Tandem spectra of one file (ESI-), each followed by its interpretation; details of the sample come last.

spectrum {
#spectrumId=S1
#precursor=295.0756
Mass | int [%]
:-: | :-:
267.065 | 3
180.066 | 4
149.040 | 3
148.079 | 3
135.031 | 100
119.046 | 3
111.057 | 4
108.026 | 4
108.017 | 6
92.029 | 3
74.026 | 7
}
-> Low-mass fragments fit 74.026 C2H4NO2-. Candidate ion formulas, none certain: C13H15N2O4S- (90% of fragment height). If right, neutral C13H16N2O4S, [M-H]-. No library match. Retention time: 211 s.

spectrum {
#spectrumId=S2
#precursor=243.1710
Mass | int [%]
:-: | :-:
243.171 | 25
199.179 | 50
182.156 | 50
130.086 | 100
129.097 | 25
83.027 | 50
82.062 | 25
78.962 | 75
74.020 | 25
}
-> Best ion formula, uncertain: C12H23N2O3-. This scan alone may not settle the call. Retention time: 213 s.

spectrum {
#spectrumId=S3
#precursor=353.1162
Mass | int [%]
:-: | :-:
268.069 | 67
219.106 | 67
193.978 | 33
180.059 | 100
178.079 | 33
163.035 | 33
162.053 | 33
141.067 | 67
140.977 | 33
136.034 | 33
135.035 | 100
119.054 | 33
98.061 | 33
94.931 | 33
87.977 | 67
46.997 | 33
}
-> Ion C16H21N2O5S-, likely [M-H]- of C16H22N2O5S; structure open. This scan alone may not settle the call. Confidence 0.71. Retention time: 213 s.
Candidates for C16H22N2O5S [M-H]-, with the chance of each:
0.35 N-acetyl-methionyl-tyrosine, CSCCC(NC(C)=O)C(=O)NC(Cc1ccc(O)cc1)C(=O)O
0.65 none of these

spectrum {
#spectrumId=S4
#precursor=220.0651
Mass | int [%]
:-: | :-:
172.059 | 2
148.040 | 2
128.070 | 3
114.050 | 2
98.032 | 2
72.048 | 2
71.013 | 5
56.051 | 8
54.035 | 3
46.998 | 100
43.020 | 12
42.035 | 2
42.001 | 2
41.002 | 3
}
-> The ion is C8H14NO4S-. Some main peaks are unassigned, so the spectrum may be mixed. Retention time: 214 s.

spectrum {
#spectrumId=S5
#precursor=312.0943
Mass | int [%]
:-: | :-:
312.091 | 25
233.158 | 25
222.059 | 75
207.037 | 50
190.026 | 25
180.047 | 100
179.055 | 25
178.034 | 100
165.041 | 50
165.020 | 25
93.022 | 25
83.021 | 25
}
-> Ion C11H14N5O6-, likely [M-H]- of C11H15N5O6; structure open. This scan alone may not settle the call. Confidence 0.90. Retention time: 214 s.
Candidates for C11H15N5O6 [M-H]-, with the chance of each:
0.12 COc1nc2c(=O)[nH]c(N)nc2n1C1OC(CO)C(O)C1O
0.07 Cn1c(=O)n(C2OC(CO)C(O)C2O)c2nc(N)[nH]c(=O)c21
0.81 none of these

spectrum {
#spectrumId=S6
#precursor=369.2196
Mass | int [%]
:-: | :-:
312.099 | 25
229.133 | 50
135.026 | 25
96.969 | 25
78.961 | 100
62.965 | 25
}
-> Best ion formula, uncertain: C20H34O4P-. Retention time: 215 s.

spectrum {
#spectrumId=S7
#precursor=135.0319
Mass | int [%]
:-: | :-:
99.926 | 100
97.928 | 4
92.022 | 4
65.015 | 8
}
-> Ion C5H3N4O-, likely [M-H]- of C5H4N4O; structure open. Some main peaks are unassigned, so the spectrum may be mixed. The spectrum may be mixed. Retention time: 215 s.

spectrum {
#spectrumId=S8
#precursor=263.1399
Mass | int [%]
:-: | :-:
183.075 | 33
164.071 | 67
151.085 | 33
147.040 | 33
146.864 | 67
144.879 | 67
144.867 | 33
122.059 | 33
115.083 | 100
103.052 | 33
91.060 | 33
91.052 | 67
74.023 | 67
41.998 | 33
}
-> Ion C14H19N2O3-, likely [M-H]- of C14H20N2O3; structure open. Some main peaks are unassigned, so the spectrum may be mixed. Retention time: 215 s.

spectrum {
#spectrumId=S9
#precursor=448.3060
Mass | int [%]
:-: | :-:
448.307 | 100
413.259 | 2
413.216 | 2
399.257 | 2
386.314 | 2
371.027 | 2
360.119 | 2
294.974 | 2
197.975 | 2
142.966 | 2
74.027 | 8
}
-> Best ion formula, uncertain: C26H42NO5-. Retention time: 216 s.

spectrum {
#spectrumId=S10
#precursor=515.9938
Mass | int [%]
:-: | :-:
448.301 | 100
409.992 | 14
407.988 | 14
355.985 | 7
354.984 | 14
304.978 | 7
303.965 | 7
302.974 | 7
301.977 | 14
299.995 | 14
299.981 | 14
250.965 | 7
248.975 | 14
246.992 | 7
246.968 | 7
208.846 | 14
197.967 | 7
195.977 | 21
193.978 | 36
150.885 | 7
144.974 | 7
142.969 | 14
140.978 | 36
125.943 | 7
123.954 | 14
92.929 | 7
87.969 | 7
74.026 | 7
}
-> Likely inorganic or metal-containing ion. Confidence 0.65. Retention time: 216 s.

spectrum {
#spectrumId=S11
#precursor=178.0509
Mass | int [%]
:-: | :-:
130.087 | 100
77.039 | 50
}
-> Best ion formula, uncertain: C9H8NO3-. Some main peaks are unassigned, so the spectrum may be mixed. Retention time: 216 s.

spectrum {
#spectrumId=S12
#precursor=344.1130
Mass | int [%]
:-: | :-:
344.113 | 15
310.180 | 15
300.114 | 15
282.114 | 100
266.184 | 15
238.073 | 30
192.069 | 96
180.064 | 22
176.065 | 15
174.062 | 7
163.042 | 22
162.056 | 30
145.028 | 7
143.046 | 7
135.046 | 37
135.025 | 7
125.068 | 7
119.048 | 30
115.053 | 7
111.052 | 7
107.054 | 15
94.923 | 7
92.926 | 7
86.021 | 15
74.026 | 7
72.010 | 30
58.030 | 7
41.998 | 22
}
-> Ion C18H18NO6-, likely [M-H]- of C18H19NO6; structure open. Confidence 0.89. Retention time: 216 s.
Candidates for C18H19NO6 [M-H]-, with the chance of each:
0.09 O=C(O)C(Cc1ccc(O)cc1)NC(Cc1ccc(O)cc1)C(=O)O
0.05 O=C(NC(Cc1ccc(O)cc1)C(=O)O)C(O)Cc1ccc(O)cc1 (in silico)
0.86 none of these

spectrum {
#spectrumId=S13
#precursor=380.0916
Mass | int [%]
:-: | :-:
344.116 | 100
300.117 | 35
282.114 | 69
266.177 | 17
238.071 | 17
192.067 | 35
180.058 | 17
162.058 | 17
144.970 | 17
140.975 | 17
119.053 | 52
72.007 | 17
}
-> Precursor loses HCl to 344.116. Best ion formula, uncertain: C18H19ClNO6-. Confidence 0.60. The spectrum may be mixed. Retention time: 216 s.

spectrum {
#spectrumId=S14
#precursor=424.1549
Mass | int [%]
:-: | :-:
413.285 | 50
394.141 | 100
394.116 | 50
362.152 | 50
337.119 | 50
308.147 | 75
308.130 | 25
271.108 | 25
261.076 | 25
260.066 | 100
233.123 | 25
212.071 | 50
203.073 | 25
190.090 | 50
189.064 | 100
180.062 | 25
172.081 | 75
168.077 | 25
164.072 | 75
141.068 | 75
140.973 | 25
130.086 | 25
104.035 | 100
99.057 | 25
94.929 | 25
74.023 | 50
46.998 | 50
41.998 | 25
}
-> Ion C19H26N3O6S-, likely [M-H]- of C19H27N3O6S; structure open. Class: Polypeptides. This scan alone may not settle the call. Confidence 0.93. Retention time: 218 s.
Candidates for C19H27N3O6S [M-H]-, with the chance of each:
0.20 CSCCC(NC(C)=O)C(=O)NC(Cc1ccccc1)C(=O)NC(CO)C(=O)O (in silico)
0.80 none of these

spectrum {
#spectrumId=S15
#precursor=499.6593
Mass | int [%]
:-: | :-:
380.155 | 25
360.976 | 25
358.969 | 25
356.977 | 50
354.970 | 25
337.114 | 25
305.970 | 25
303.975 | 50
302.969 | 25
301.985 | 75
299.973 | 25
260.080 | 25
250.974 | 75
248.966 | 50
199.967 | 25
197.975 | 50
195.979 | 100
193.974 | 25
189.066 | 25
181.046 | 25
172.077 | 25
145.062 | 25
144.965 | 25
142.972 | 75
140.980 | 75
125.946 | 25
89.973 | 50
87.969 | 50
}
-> Likely inorganic or metal-containing ion. Confidence 0.65. Retention time: 218 s.

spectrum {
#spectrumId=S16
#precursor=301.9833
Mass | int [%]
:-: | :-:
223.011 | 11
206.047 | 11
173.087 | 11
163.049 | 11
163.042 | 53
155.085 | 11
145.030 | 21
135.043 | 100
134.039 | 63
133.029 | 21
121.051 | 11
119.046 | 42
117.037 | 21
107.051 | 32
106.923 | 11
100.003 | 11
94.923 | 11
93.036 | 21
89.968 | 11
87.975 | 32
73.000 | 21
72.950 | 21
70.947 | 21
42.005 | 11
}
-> Likely inorganic or metal-containing ion. This scan alone may not settle the call. Confidence 0.78. Retention time: 218 s.

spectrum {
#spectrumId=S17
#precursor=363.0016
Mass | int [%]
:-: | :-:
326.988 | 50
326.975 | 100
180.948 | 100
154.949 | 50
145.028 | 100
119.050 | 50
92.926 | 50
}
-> Likely inorganic or metal-containing ion. Confidence 0.65. The spectrum may be mixed. Retention time: 218 s.

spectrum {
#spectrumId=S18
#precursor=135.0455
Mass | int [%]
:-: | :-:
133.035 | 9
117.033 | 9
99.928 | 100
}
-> Best ion formula, uncertain: C8H7O2-. This scan alone may not settle the call. Some main peaks are unassigned, so the spectrum may be mixed. Retention time: 219 s.

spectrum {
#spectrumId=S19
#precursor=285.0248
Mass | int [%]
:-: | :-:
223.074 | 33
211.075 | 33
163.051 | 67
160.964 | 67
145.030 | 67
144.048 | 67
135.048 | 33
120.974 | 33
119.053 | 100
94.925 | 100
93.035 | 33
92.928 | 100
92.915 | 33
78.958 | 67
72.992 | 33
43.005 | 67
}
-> Likely inorganic or metal-containing ion. This scan alone may not settle the call. Confidence 0.78. Retention time: 219 s.

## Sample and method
Organism: Homo sapiens
MS platform: ABI Sciex 6600 TripleTOF
Preparation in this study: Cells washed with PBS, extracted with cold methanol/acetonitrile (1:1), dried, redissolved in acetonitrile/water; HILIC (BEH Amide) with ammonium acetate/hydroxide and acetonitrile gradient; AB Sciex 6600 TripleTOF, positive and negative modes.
Genotype: wild type
Material: Cultured cells
Strain: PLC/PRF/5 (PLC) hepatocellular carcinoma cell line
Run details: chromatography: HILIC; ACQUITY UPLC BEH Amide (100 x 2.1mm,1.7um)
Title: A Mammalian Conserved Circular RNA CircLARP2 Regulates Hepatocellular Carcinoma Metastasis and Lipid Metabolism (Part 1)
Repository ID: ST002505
